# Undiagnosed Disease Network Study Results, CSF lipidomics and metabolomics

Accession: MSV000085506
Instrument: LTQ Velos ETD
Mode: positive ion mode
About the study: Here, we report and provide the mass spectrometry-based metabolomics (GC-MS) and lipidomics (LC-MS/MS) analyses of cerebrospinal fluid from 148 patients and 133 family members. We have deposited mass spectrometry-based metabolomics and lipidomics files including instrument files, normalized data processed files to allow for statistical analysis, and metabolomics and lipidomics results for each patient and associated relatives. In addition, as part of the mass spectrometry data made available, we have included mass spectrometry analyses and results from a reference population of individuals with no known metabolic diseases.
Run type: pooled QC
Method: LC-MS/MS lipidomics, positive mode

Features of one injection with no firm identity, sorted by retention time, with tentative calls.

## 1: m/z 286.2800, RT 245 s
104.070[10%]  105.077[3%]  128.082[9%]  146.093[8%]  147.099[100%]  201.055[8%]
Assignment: No confident formula. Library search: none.

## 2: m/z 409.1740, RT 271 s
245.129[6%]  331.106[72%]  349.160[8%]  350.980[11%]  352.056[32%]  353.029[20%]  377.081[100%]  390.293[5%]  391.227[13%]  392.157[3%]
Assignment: Best ion formula, uncertain: C22H22N6NaO+. Another ion of the same compound would help confirm this.

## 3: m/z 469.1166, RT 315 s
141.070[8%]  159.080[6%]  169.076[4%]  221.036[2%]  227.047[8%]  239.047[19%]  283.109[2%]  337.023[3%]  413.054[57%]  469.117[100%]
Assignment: Losses from the precursor: C4H8 to 413.054. Small ions: 141.070 C11H9+. No confident formula. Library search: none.

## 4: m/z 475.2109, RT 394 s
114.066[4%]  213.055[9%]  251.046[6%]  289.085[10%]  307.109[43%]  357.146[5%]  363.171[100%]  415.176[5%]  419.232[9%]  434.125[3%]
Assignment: No confident formula. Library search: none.

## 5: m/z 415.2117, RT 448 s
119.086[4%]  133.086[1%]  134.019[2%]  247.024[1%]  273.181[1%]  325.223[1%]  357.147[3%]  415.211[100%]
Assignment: Small ions: 133.086 C6H13O3+, 119.086 C9H11+. No confident formula. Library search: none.

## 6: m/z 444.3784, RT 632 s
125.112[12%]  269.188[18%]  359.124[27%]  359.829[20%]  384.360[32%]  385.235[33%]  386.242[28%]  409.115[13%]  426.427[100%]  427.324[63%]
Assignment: Reads as siloxane background ion. A better scan would help confirm this. Confidence 0.93.

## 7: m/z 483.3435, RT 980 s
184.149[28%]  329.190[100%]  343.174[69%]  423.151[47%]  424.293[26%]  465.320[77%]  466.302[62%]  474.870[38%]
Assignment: Best ion formula, uncertain: C29H48NaO4+. Another ion of the same compound would help confirm this.

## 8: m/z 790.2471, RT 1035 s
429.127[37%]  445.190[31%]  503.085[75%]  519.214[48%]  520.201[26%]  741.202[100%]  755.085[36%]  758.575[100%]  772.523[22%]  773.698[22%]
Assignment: Reads as siloxane background ion. A better scan would help confirm this. Confidence 0.93.

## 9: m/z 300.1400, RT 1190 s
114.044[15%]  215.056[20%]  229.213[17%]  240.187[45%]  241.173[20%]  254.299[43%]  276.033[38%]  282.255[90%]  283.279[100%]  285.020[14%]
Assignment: No confident formula. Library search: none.

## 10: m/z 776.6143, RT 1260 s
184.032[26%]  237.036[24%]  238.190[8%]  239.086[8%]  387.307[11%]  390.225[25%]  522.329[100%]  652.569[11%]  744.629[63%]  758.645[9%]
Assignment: Best ion formula, uncertain: C43H87NO8P+.

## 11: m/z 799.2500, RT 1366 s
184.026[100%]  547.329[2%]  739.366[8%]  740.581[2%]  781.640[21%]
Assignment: Best ion formula, uncertain: C34H40N12NaO6S2+. Confidence 0.54.
